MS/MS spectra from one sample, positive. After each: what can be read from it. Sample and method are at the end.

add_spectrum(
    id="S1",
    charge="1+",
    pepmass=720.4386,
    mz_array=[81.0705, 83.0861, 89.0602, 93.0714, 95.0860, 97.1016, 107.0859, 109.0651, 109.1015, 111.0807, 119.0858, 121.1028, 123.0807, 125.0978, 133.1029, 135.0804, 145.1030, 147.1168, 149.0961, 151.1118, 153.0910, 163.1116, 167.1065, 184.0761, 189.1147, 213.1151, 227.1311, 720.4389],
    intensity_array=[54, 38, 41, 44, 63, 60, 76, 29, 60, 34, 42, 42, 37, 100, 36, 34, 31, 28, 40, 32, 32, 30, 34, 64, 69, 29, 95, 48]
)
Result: Fragments with one fitting formula: 163.1116 C11H15O+, 151.1118 C10H15O+, 149.0961 C10H13O+, 147.1168 C11H15+, 119.0858 C9H11+, 111.0807 C7H11O+, 109.1015 C8H13+, 109.0651 C7H9O+, 107.0859 C8H11+, 97.1016 C7H13+, 95.0860 C7H11+, 89.0602 C4H9O2+, 83.0861 C6H11+, 81.0705 C6H9+. Possible markers: 89.0602 (polyethylene glycol unit). No confident formula. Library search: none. Eluted at 311 s.

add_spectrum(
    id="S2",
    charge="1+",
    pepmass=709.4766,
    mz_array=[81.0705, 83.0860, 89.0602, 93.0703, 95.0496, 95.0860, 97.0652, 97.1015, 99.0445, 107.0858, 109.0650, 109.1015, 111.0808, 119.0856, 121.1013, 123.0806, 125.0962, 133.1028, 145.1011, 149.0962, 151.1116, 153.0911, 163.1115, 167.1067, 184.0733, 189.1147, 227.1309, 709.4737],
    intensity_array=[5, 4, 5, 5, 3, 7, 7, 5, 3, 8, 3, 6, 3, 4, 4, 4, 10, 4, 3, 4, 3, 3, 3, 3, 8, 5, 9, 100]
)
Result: Fragments with one fitting formula: 151.1116 C10H15O+, 149.0962 C10H13O+, 145.1011 C11H13+, 119.0856 C9H11+, 111.0808 C7H11O+, 109.1015 C8H13+, 109.0650 C7H9O+, 107.0858 C8H11+, 99.0445 C5H7O2+, 97.1015 C7H13+, 97.0652 C6H9O+, 95.0860 C7H11+, 95.0496 C6H7O+, 93.0703 C7H9+, 89.0602 C4H9O2+, 83.0860 C6H11+, 81.0705 C6H9+. Possible markers: 89.0602 (polyethylene glycol unit). No confident formula. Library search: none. Eluted at 313 s.

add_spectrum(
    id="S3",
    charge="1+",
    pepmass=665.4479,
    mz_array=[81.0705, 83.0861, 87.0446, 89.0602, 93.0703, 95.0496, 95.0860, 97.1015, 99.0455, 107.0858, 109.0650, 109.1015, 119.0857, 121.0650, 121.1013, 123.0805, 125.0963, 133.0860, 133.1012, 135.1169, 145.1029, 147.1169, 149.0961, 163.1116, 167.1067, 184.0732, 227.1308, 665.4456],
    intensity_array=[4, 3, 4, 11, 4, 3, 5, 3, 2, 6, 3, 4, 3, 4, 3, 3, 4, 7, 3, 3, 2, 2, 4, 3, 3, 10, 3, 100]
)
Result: Fragments with one fitting formula: 163.1116 C11H15O+, 149.0961 C10H13O+, 147.1169 C11H15+, 135.1169 C10H15+, 133.1012 C10H13+, 133.0860 C6H13O3+, 121.0650 C8H9O+, 119.0857 C9H11+, 109.1015 C8H13+, 109.0650 C7H9O+, 107.0858 C8H11+, 97.1015 C7H13+, 95.0860 C7H11+, 95.0496 C6H7O+, 93.0703 C7H9+, 89.0602 C4H9O2+, 87.0446 C4H7O2+, 83.0861 C6H11+, 81.0705 C6H9+. Possible markers: 133.0860 (polyethylene glycol unit), 89.0602 (polyethylene glycol unit). No confident formula. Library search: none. Eluted at 314 s.

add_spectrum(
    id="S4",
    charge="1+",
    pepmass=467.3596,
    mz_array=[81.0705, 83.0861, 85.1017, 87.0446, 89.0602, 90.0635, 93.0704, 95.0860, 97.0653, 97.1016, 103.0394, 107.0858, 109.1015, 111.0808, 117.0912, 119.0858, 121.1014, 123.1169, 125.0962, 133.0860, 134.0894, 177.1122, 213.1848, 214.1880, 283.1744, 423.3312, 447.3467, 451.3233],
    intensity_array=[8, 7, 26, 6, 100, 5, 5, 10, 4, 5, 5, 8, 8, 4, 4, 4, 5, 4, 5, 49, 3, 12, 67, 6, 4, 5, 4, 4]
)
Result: Fragments with one fitting formula: 133.0860 C6H13O3+, 109.1015 C8H13+, 107.0858 C8H11+, 103.0394 C4H7O3+, 95.0860 C7H11+, 93.0704 C7H9+, 89.0602 C4H9O2+, 87.0446 C4H7O2+, 85.1017 C6H13+, 83.0861 C6H11+, 81.0705 C6H9+. Possible markers: 133.0860 (polyethylene glycol unit), 89.0602 (polyethylene glycol unit). No confident formula. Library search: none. Eluted at 315 s.

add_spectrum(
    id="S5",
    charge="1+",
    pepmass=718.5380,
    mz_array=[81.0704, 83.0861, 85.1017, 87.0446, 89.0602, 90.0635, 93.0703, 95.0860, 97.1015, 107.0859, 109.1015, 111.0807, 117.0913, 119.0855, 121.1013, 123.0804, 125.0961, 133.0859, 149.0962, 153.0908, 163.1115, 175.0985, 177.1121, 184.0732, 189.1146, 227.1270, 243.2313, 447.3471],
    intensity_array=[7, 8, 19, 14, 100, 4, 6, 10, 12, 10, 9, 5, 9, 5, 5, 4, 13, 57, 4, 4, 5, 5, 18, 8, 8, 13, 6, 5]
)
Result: Tentative formulas, best first: C39H77NO8P+, score 0.83. The first would be C39H76NO8P as [M+H]+. Assuming C39H77NO8P+: assigned ions: 243.2313 C15H31O2+, 227.1270 C12H19O4+, 184.0732 C5H15NO4P+, 163.1115 C11H15O+, 153.0908 C9H13O2+, 149.0962 C10H13O+, 119.0855 C9H11+, 117.0913 C6H13O2+, 111.0807 C7H11O+, 109.1015 C8H13+, 107.0859 C8H11+, 97.1015 C7H13+, 95.0860 C7H11+, 93.0703 C7H9+, 87.0446 C4H7O2+, 85.1017 C6H13+, 83.0861 C6H11+, 81.0704 C6H9+. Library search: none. Eluted at 322 s.

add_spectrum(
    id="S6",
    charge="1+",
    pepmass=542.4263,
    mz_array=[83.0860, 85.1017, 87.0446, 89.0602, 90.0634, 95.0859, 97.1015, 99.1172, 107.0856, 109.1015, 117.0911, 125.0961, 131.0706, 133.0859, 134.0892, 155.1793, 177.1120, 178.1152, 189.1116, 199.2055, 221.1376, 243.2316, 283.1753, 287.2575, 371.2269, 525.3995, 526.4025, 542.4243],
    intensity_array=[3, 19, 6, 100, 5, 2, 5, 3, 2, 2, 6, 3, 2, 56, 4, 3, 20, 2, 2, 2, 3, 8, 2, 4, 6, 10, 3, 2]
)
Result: [M+NH4]+ of C27H56O9; a weak lead is CCCCCCCCCCCOCCOCCOCCOCCOCCOCCOCCOCCO or something close to it. Class: Organooxygen compounds. (p = 0.52). Eluted at 324 s.
Chance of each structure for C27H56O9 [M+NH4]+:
CCCCCCCCCCCOCCOCCOCCOCCOCCOCCOCCOCCO: 0.52
something else: 0.48
Peaks:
85.1017: C6H13+
87.0446: C4H7O2+
89.0602: C4H9O2+
97.1015: C7H13+
117.0911: C6H13O2+
133.0859: C6H13O3+
177.1120: C8H17O4+
243.2316: C15H31O2+
287.2575: C17H35O3+
371.2269: C16H35O9+
525.3995: C27H57O9+ loss of NH3
542.4243: C27H60NO9+ (precursor)

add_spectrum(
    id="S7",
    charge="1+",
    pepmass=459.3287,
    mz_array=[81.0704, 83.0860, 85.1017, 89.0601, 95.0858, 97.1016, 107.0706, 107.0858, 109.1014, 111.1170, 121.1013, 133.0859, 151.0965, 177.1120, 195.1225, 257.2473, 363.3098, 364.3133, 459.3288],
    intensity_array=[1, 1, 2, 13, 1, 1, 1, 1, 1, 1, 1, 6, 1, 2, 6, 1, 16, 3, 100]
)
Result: Fragments with one fitting formula: 133.0859 C6H13O3+, 107.0706 C4H11O3+, 97.1016 C7H13+, 95.0858 C7H11+, 89.0601 C4H9O2+, 85.1017 C6H13+. Possible markers: 133.0859 (polyethylene glycol unit), 89.0601 (polyethylene glycol unit). Tentative formulas, best first: C23H48NaO7+, score 0.37. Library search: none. Eluted at 324 s.

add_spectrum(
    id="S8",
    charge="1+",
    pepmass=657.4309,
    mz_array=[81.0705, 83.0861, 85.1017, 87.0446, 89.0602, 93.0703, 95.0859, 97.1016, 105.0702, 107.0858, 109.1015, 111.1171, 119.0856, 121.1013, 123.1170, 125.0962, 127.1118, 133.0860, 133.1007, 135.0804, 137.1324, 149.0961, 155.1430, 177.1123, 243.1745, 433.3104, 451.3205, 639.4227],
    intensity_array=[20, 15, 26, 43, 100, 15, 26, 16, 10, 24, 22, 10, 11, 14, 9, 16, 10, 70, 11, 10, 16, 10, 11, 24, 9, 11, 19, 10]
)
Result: Precursor loses H2O to 639.4227. Tentative formulas, best first: C34H61N2O10+, score 0.87. The first would be C34H60N2O10 as [M+H]+. Assuming C34H61N2O10+: fragment formulas: 639.4227 C34H59N2O9+, 243.1745 C17H23O+, 155.1430 C10H19O+, 149.0961 C10H13O+, 137.1324 C10H17+, 133.1007 C10H13+, 127.1118 C8H15O+, 123.1170 C9H15+, 119.0856 C9H11+, 111.1171 C8H15+, 109.1015 C8H13+, 107.0858 C8H11+, 105.0702 C8H9+, 97.1016 C7H13+, 95.0859 C7H11+, 93.0703 C7H9+, 87.0446 C4H7O2+, 85.1017 C6H13+, 83.0861 C6H11+, 81.0705 C6H9+. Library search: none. Eluted at 326 s.

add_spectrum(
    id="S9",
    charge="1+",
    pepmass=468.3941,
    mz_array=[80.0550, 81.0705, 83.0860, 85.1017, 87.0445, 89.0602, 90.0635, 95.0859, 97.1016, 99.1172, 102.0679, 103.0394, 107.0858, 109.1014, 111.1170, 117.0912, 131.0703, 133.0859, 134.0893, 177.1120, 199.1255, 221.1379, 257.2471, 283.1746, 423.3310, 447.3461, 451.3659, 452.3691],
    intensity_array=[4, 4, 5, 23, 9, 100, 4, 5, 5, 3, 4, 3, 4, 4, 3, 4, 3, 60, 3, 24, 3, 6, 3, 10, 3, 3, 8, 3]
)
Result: Fragments with one fitting formula: 133.0859 C6H13O3+, 95.0859 C7H11+, 89.0602 C4H9O2+, 87.0445 C4H7O2+, 85.1017 C6H13+. Possible markers: 133.0859 (polyethylene glycol unit), 89.0602 (polyethylene glycol unit). No confident formula. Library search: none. Eluted at 327 s.

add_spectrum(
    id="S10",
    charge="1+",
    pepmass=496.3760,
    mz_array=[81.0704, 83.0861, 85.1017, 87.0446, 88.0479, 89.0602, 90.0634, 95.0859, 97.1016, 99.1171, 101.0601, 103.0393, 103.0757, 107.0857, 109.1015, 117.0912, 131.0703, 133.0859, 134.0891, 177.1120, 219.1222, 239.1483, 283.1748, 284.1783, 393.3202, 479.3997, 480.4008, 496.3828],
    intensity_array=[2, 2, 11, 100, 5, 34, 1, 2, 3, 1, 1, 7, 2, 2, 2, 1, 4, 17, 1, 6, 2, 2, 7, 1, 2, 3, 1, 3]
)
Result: Tentative formulas, best first: C25H55NO6P+, score 0.73. The first would be C25H54NO6P as [M+H]+. Assuming C25H55NO6P+: main product ions: 103.0393 C4H7O3+, 87.0446 C4H7O2+, 85.1017 C6H13+. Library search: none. Eluted at 338 s.

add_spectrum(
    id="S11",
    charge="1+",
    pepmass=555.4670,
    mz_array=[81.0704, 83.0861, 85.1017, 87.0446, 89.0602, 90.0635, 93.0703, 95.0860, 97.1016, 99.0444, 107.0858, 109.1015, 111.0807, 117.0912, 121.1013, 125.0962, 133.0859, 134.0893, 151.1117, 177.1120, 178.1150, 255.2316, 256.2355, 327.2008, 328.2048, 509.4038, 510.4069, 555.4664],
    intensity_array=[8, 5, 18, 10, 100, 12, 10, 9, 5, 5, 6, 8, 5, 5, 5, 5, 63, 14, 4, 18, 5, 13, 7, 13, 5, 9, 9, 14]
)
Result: Fragments with one fitting formula: 133.0859 C6H13O3+, 111.0807 C7H11O+, 109.1015 C8H13+, 107.0858 C8H11+, 95.0860 C7H11+, 93.0703 C7H9+, 89.0602 C4H9O2+, 87.0446 C4H7O2+, 85.1017 C6H13+, 81.0704 C6H9+. Possible markers: 133.0859 (polyethylene glycol unit), 89.0602 (polyethylene glycol unit). No confident formula. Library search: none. Eluted at 338 s.

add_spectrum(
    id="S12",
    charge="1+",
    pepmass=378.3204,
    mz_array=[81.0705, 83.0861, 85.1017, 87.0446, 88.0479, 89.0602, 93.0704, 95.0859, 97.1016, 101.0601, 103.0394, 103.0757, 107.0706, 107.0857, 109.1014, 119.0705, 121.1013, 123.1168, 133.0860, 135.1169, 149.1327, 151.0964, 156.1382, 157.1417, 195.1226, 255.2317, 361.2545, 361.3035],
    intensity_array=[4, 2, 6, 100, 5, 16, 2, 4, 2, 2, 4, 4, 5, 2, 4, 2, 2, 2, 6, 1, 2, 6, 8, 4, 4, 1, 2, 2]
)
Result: Ion formula probably C20H44NO5+. Another ion of the same compound would help confirm this. (p = 0.57). Eluted at 347 s.
Peaks:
85.1017: C6H13+
87.0446: C4H7O2+
107.0706: C4H11O3+
151.0964: C6H15O4+
156.1382: C9H18NO+

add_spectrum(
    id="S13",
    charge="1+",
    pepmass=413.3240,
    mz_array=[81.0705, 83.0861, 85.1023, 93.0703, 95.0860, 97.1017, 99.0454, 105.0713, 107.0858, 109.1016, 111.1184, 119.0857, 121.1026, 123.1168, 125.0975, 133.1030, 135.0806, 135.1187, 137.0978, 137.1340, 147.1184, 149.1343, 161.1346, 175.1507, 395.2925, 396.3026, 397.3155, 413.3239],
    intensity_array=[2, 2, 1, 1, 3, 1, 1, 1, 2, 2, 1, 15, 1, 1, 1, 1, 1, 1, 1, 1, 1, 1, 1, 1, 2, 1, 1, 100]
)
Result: [M+Na]+ of C22H46O5; a weak lead is 2-[2-[2-(2-tetradecoxyethoxy)ethoxy]ethoxy]ethanol, CCCCCCCCCCCCCCOCCOCCOCCOCCO or something close to it. Class: Organooxygen compounds. Another ion of the same compound would help confirm this. (p = 0.63). Eluted at 349 s.
Peaks:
81.0705: C6H9+
83.0861: C6H11+
93.0703: C7H9+
95.0860: C7H11+
97.1017: C7H13+
107.0858: C8H11+
109.1016: C8H13+
119.0857: C9H11+
123.1168: C9H15+
413.3239: C22H46NaO5+ (precursor)

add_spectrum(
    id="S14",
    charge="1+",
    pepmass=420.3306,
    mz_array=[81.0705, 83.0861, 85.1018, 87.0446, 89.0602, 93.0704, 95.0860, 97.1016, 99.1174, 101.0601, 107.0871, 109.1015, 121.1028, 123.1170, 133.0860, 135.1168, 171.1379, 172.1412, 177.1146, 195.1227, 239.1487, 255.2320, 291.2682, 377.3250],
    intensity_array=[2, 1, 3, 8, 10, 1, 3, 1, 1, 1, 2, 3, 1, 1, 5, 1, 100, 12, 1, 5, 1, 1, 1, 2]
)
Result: Ion formula probably C22H46NO6+. This scan alone may not settle the call. (p = 0.78). Eluted at 349 s.
Chance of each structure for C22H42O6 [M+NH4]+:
2-[2-(2-octanoyloxyethoxy)ethoxy]ethyl octanoate, CCCCCCCC(=O)OCCOCCOCCOC(=O)CCCCCCC: 0.13
Triethylene glycol bis(2-ethylhexanoate), CCCCC(CC)C(=O)OCCOCCOCCOC(=O)C(CC)CCCC: 0.04
Span 40, CCCCCCCCCCCCCCCC(=O)OCC(O)C1OCC(O)C1O: 0.03
something else: 0.80
Peaks:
87.0446: C4H7O2+
171.1379: C10H19O2+
195.1227: C8H19O5+

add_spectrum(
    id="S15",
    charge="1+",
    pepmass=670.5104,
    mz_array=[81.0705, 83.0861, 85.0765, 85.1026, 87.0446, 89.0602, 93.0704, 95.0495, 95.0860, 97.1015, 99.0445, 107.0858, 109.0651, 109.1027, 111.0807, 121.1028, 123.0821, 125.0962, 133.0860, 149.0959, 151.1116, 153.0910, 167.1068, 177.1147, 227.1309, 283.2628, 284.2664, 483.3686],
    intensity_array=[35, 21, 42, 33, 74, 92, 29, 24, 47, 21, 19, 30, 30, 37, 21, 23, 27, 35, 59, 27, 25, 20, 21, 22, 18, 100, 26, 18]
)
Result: Ion formula C34H72NO11+; adduct and structure open. Class: Fatty Acyls. This scan alone may not settle the call. (p = 0.97). Eluted at 351 s.
Peaks:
81.0705: C6H9+
83.0861: C6H11+
87.0446: C4H7O2+
89.0602: C4H9O2+
93.0704: C7H9+
95.0495: C6H7O+
95.0860: C7H11+
97.1015: C7H13+
99.0445: C5H7O2+
107.0858: C8H11+
109.0651: C7H9O+
111.0807: C7H11O+
133.0860: C6H13O3+
149.0959: C10H13O+
151.1116: C10H15O+
153.0910: C9H13O2+
167.1068: C10H15O2+
177.1147: C11H15NO+•
227.1309: C15H17NO+•
283.2628: C18H35O2+

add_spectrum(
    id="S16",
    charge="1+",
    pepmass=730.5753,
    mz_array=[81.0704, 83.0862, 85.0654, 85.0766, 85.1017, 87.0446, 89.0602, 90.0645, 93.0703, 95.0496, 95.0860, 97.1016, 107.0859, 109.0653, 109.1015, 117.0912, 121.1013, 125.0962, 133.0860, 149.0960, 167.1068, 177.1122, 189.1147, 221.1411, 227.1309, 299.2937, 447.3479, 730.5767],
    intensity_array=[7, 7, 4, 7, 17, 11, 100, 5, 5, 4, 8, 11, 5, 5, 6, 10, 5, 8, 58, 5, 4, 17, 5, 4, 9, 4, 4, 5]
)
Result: Fragments with one fitting formula: 149.0960 C10H13O+, 133.0860 C6H13O3+, 117.0912 C6H13O2+, 109.1015 C8H13+, 97.1016 C7H13+, 95.0860 C7H11+, 89.0602 C4H9O2+, 87.0446 C4H7O2+, 85.1017 C6H13+, 85.0766 C4H9N2+, 83.0862 C6H11+, 81.0704 C6H9+. Possible markers: 133.0860 (polyethylene glycol unit), 89.0602 (polyethylene glycol unit). No confident formula. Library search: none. Eluted at 352 s.

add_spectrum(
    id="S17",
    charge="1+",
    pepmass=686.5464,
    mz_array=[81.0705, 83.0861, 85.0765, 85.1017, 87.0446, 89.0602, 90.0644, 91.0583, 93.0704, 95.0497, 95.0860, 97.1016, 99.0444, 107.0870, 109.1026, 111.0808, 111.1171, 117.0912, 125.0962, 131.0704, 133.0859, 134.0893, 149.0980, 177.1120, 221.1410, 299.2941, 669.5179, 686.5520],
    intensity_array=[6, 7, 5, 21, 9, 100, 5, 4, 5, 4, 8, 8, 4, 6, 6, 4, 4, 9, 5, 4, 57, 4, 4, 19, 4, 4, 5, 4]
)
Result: Fragments with one fitting formula: 133.0859 C6H13O3+, 117.0912 C6H13O2+, 97.1016 C7H13+, 95.0860 C7H11+, 89.0602 C4H9O2+, 87.0446 C4H7O2+, 85.1017 C6H13+, 83.0861 C6H11+, 81.0705 C6H9+. Possible markers: 133.0859 (polyethylene glycol unit), 89.0602 (polyethylene glycol unit). No confident formula. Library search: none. Eluted at 352 s.

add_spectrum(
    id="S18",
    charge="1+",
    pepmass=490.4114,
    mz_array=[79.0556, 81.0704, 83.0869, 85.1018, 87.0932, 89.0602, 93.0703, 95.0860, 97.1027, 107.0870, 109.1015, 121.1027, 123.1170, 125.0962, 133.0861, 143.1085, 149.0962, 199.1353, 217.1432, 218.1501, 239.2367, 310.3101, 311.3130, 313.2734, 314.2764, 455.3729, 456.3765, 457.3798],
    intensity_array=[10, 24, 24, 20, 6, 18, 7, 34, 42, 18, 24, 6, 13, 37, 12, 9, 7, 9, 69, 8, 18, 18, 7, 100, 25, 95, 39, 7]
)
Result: Ion formula probably C27H56NO6+. Eluted at 354 s.
Peaks:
81.0704: C6H9+
85.1018: C6H13+
93.0703: C7H9+
95.0860: C7H11+
109.1015: C8H13+
123.1170: C9H15+
149.0962: C10H13O+
217.1432: C11H21O4+
239.2367: C16H31O+
310.3101: C20H40NO+
313.2734: C19H37O3+
455.3729: C27H51O5+ loss of H2O + NH3

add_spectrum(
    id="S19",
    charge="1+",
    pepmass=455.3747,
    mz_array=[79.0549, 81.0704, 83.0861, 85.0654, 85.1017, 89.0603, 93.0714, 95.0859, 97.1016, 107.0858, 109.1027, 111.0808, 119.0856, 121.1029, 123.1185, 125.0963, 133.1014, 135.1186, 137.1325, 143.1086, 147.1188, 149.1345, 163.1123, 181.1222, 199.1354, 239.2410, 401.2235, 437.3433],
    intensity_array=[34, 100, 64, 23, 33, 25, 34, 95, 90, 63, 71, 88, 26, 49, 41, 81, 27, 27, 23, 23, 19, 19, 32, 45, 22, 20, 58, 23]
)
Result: Ion formula probably C27H51O5+. Another ion of the same compound would help confirm this. (p = 0.55). Eluted at 354 s.
Peaks:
79.0549: C6H7+
81.0704: C6H9+
83.0861: C6H11+
85.0654: C5H9O+
85.1017: C6H13+
95.0859: C7H11+
97.1016: C7H13+
107.0858: C8H11+
111.0808: C7H11O+
119.0856: C9H11+
133.1014: C10H13+
137.1325: C10H17+
163.1123: C11H15O+
181.1222: C11H17O2+

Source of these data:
Source given for the study: drinking fountain
MS platform: Q Exactive
Preparation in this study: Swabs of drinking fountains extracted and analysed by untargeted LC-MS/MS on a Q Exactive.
Setting: public drinking fountain
Material: drinking fountain swab
Project: Wide MS Course Human Habitat Group 5
